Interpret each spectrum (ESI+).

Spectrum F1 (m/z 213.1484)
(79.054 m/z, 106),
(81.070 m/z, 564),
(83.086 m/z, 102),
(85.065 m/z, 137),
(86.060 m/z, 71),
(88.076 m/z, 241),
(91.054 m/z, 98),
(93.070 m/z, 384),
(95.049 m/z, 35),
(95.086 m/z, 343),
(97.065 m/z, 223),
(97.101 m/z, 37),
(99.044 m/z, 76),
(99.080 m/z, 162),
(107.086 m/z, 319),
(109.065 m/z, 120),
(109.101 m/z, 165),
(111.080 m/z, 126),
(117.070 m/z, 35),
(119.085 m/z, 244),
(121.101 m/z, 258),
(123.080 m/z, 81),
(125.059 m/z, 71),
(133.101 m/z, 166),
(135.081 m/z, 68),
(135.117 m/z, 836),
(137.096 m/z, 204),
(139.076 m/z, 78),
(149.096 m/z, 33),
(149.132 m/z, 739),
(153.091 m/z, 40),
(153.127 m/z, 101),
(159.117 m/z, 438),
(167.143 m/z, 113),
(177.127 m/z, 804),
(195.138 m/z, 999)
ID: Likely formula C12H20O3 ([M+H]+, ion C12H21O3+). Retention time: 3.3 min.
Possible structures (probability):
  Dodecanedioic acid, O=C(O)CCCCCCCCCCC(=O)O as [M+H-H2O]+ (17%)
  oxacyclotridecane-2,9-dione, O=C1CCCCCCC(=O)OCCCC1 as [M+H]+ (5%)
  other (78%)
Annotated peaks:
  195.138 C12H19O2+
  177.127 C12H17O+
  167.143 C11H19O+
  159.117 C12H15+
  153.127 C10H17O+
  153.091 C9H13O2+
  149.132 C11H17+
  139.076 C8H11O2+
  137.096 C9H13O+
  135.117 C10H15+
  135.081 C9H11O+
  133.101 C10H13+
  125.059 C7H9O2+
  123.080 C8H11O+
  121.101 C9H13+
  119.085 C9H11+
  111.080 C7H11O+
  109.101 C8H13+
  109.065 C7H9O+
  107.086 C8H11+
  99.080 C6H11O+
  99.044 C5H7O2+
  97.065 C6H9O+
  95.086 C7H11+
  93.070 C7H9+
  91.054 C7H7+
  85.065 C5H9O+
  83.086 C6H11+
  81.070 C6H9+
  79.054 C6H7+

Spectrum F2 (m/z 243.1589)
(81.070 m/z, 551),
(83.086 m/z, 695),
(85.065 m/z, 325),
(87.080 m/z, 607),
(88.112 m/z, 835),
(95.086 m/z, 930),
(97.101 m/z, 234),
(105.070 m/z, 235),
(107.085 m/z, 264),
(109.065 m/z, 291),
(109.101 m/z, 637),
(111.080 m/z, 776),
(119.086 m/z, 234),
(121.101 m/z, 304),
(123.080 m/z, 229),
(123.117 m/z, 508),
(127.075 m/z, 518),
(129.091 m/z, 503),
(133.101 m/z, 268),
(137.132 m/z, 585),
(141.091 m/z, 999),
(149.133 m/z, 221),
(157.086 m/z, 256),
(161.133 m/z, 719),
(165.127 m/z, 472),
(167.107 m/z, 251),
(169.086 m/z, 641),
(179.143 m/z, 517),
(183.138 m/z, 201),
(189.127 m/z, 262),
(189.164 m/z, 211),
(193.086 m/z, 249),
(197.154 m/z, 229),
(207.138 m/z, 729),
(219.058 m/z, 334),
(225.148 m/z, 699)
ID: Losses from the precursor: H2O to 225.148, 2 H2O to 207.138, 3 H2O to 189.127, CH2O2 + H2O to 179.143. Small ions: 149.133 C11H17+, 141.091 C8H13O2+, 137.132 C10H17+, 129.091 C7H13O2+, 123.117 C9H15+, 123.080 C8H11O+, 121.101 C9H13+, 111.080 C7H11O+, 109.101 C8H13+, 109.065 C7H9O+, 107.085 C8H11+, 97.101 C7H13+, 95.086 C7H11+, 88.112 C5H14N+, 87.080 C5H11O+, 85.065 C5H9O+, 83.086 C6H11+, 81.070 C6H9+. Retention time: 3.3 min.

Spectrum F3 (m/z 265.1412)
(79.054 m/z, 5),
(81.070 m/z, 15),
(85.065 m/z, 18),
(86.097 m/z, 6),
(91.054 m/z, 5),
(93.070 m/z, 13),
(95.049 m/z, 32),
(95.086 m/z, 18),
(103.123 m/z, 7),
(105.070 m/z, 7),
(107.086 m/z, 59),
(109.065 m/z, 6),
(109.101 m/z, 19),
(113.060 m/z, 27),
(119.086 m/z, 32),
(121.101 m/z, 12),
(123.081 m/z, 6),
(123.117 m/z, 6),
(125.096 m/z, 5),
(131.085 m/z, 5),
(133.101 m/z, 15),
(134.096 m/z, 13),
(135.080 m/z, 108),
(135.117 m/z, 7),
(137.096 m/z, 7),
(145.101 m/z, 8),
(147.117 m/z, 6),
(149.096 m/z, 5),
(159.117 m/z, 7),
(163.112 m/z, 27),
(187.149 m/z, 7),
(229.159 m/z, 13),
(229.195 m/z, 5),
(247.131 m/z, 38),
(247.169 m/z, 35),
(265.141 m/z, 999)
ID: Best ion formula, uncertain: C13H22NaO4+. Retention time: 3.3 min.
Annotated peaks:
  265.141 precursor
  247.131 C13H20NaO3+
  163.112 C11H15O+
  159.117 C12H15+
  149.096 C10H13O+
  147.117 C11H15+
  145.101 C11H13+
  137.096 C9H13O+
  135.117 C10H15+
  135.080 C9H11O+
  133.101 C10H13+
  131.085 C10H11+
  125.096 C8H13O+
  123.117 C9H15+
  123.081 C8H11O+
  121.101 C9H13+
  119.086 C9H11+
  113.060 C6H9O2+
  109.101 C8H13+
  109.065 C7H9O+
  107.086 C8H11+
  105.070 C8H9+
  95.086 C7H11+
  95.049 C6H7O+
  93.070 C7H9+
  91.054 C7H7+
  85.065 C5H9O+
  81.070 C6H9+
  79.054 C6H7+

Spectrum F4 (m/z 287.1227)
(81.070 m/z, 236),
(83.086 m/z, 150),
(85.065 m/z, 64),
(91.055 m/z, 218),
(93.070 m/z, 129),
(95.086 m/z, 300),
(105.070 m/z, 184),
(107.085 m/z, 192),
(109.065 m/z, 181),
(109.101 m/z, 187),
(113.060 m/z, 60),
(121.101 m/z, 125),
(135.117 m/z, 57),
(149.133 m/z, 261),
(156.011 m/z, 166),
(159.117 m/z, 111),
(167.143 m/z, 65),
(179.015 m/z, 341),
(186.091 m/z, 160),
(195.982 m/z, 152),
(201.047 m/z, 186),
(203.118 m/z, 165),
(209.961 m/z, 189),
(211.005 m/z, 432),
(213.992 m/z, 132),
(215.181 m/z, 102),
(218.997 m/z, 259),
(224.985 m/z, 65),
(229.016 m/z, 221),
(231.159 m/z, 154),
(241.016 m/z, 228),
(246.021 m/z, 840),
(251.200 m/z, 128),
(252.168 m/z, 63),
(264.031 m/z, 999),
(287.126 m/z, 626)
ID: Small ions: 159.117 C12H15+, 135.117 C10H15+, 121.101 C9H13+, 113.060 C6H9O2+, 109.101 C8H13+, 109.065 C7H9O+, 107.085 C8H11+, 105.070 C8H9+, 95.086 C7H11+, 93.070 C7H9+, 91.055 C7H7+, 85.065 C5H9O+, 83.086 C6H11+, 81.070 C6H9+. Possible markers: 91.055 (benzyl or tropylium). Retention time: 3.3 min.

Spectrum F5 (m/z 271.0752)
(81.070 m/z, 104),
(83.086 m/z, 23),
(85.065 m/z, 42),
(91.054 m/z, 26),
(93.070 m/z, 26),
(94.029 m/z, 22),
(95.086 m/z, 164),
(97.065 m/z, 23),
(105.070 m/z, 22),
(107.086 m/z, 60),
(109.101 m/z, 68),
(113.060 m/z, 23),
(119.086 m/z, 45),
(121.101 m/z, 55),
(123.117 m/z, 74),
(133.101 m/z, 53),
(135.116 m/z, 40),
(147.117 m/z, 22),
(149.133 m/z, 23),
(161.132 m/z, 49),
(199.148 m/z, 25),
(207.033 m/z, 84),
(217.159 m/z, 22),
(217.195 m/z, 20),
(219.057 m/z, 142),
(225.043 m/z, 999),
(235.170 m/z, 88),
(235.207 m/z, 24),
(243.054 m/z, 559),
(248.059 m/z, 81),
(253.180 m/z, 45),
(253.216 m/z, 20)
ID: Reads as siloxane background ion. This scan alone may not settle the call. Retention time: 3.4 min.

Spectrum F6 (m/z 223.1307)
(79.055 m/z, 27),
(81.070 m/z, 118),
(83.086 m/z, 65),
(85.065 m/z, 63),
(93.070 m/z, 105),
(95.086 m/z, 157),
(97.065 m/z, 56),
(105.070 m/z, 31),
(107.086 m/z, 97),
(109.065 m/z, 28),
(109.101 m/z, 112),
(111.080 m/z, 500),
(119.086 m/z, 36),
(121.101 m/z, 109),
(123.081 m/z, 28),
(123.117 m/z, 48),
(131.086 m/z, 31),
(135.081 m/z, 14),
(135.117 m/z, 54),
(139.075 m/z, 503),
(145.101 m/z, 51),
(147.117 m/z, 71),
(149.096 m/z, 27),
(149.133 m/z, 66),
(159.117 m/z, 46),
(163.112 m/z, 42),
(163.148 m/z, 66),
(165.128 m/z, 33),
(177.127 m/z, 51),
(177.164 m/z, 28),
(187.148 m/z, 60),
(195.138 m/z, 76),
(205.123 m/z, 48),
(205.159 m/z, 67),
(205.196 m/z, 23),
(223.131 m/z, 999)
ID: Likely formula C11H20O3 ([M+Na]+, ion C11H20NaO3+). Another ion of the same compound would help confirm this. Retention time: 3.4 min.
Annotated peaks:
  223.131 precursor
  165.128 C11H17O+
  163.112 C11H15O+
  149.133 C11H17+
  149.096 C10H13O+
  147.117 C11H15+
  145.101 C11H13+
  139.075 C8H11O2+
  135.117 C10H15+
  131.086 C10H11+
  123.117 C9H15+
  123.081 C8H11O+
  121.101 C9H13+
  119.086 C9H11+
  111.080 C7H11O+
  109.101 C8H13+
  109.065 C7H9O+
  107.086 C8H11+
  105.070 C8H9+
  97.065 C6H9O+
  95.086 C7H11+
  93.070 C7H9+
  85.065 C5H9O+
  83.086 C6H11+
  81.070 C6H9+
  79.055 C6H7+

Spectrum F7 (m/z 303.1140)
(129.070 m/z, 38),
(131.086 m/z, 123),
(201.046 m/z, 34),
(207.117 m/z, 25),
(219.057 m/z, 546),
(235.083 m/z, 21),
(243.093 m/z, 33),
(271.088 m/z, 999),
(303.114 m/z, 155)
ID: Losses from the precursor: CH4O to 271.088. Small ions: 131.086 C10H11+. Candidate ion formulas, none certain: C18H20ClO2+, score 0.45; C17H20O3P+, score 0.27. Retention time: 3.4 min.

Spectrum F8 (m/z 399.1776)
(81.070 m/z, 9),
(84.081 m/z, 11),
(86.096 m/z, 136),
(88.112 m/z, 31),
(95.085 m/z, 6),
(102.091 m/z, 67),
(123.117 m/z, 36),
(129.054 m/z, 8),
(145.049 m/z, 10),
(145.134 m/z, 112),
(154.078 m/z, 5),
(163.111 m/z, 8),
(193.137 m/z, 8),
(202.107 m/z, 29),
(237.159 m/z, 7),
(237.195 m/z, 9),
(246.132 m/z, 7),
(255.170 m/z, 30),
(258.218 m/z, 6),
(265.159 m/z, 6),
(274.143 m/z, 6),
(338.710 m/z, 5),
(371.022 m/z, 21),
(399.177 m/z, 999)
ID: Small ions: 145.134 C7H17N2O+, 123.117 C9H15+, 102.091 C5H12NO+, 88.112 C5H14N+, 86.096 C5H12N+, 84.081 C5H10N+, 81.070 C6H9+. Possible markers: 86.096 (leucine or isoleucine immonium). Candidate ion formulas, none certain: C19H23N6O4+, score 0.13. Retention time: 3.5 min.

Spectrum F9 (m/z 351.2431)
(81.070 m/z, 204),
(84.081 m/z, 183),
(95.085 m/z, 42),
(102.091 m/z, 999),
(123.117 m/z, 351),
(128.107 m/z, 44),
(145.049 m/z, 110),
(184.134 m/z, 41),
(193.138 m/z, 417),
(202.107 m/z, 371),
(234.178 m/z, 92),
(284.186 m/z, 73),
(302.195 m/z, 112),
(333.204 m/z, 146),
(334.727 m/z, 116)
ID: Small ions: 123.117 C9H15+, 102.091 C5H12NO+, 84.081 C5H10N+, 81.070 C6H9+. Possible markers: 84.081 (lysine or pipecolate immonium). Retention time: 3.5 min.

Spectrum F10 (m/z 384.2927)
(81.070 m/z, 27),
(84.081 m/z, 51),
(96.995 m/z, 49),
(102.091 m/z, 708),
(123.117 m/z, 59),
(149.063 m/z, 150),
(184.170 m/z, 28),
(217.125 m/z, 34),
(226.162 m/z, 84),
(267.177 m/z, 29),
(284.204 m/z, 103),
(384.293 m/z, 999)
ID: Small ions: 123.117 C9H15+, 102.091 C5H12NO+, 84.081 C5H10N+. Candidate ion formulas, none certain: C22H42NO2S+, score 0.31. Retention time: 3.6 min.

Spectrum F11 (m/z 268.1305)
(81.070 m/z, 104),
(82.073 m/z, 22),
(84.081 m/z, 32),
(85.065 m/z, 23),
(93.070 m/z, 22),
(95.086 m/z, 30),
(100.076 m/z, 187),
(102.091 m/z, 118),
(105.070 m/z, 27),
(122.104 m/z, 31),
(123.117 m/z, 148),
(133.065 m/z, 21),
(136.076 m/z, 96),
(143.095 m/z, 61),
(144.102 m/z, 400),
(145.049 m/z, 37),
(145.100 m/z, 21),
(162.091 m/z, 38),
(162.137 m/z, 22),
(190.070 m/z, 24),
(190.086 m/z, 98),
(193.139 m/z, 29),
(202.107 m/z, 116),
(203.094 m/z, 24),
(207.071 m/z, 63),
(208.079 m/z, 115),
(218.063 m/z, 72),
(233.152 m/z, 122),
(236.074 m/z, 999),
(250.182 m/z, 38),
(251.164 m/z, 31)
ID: Small ions: 144.102 C7H14NO2+, 136.076 C8H10NO+, 123.117 C9H15+, 81.070 C6H9+. Retention time: 3.6 min.

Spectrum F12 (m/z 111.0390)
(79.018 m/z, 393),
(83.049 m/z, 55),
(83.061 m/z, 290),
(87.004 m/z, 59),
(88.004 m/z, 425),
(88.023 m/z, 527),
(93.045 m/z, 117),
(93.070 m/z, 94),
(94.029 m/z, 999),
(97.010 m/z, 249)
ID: Unknown. Retention time: 3.6 min.

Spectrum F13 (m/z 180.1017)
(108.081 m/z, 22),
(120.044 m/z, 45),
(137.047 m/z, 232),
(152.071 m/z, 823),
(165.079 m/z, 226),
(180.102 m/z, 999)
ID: [M+H]+ of C10H13NO2; best candidate, uncertain: ethyl 4-(methylamino)benzoate, CCOC(=O)c1ccc(NC)cc1. Likely class: Benzene and substituted derivatives. Retention time: 3.7 min.
Possible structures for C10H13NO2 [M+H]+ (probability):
  ethyl 4-(methylamino)benzoate, CCOC(=O)c1ccc(NC)cc1 (54%)
  other (46%)
Annotated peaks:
  180.102 precursor
  165.079 C9H11NO2+•
  152.071 C8H10NO2+
  137.047 C7H7NO2+•
  120.044 C7H6NO+

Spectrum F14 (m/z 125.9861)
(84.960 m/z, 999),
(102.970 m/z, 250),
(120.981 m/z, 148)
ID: Probably not a sample metabolite as such: calcium adduct ion, CaC3H4NO2+. Retention time: 3.7 min.

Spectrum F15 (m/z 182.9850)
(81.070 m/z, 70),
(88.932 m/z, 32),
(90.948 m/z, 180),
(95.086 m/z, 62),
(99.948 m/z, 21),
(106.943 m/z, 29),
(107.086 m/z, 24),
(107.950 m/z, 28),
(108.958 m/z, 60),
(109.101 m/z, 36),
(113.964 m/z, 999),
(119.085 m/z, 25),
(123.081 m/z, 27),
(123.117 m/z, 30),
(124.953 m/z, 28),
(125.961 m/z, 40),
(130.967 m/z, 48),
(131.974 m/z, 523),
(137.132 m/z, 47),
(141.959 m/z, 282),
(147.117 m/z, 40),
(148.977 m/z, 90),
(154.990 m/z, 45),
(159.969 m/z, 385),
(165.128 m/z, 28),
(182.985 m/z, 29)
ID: Reads as inorganic or metal-containing ion. Retention time: 3.7 min.

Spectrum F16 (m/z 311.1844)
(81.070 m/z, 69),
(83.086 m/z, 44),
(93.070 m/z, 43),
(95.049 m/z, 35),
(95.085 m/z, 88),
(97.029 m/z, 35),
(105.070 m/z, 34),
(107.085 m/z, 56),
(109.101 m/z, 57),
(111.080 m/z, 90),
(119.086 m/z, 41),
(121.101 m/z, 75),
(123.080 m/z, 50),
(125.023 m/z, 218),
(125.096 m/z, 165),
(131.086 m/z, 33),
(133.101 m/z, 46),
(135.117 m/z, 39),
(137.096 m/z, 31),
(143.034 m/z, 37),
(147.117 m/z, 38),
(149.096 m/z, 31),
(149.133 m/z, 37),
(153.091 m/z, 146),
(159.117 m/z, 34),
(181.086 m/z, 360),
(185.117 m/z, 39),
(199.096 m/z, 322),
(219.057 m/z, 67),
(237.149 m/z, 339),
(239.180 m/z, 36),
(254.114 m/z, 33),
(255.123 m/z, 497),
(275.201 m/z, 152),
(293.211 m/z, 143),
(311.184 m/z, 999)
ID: Best ion formula, uncertain: C17H27O5+. Another ion of the same compound would help confirm this. Retention time: 3.7 min.
Annotated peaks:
  311.184 precursor
  255.123 C13H19O5+
  237.149 C14H21O3+
  199.096 C10H15O4+
  185.117 C10H17O3+
  181.086 C10H13O3+
  159.117 C12H15+
  153.091 C9H13O2+
  149.133 C11H17+
  149.096 C10H13O+
  147.117 C11H15+
  143.034 C6H7O4+
  137.096 C9H13O+
  135.117 C10H15+
  133.101 C10H13+
  131.086 C10H11+
  125.096 C8H13O+
  125.023 C6H5O3+
  123.080 C8H11O+
  121.101 C9H13+
  119.086 C9H11+
  111.080 C7H11O+
  109.101 C8H13+
  107.085 C8H11+
  105.070 C8H9+
  97.029 C5H5O2+
  95.085 C7H11+
  95.049 C6H7O+
  93.070 C7H9+
  83.086 C6H11+
  81.070 C6H9+

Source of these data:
Organism or sample type: Homo sapiens
Acquired on: Q Exactive
Preparation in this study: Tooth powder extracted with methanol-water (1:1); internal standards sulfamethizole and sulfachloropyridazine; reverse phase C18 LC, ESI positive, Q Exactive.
Sample: method: C18 reverse phase, ESI positive, Q Exactive; clinical group: no disease reported; extract: methanol-water (1:1); material: tooth powder
Data set: phase2 1000 teeth
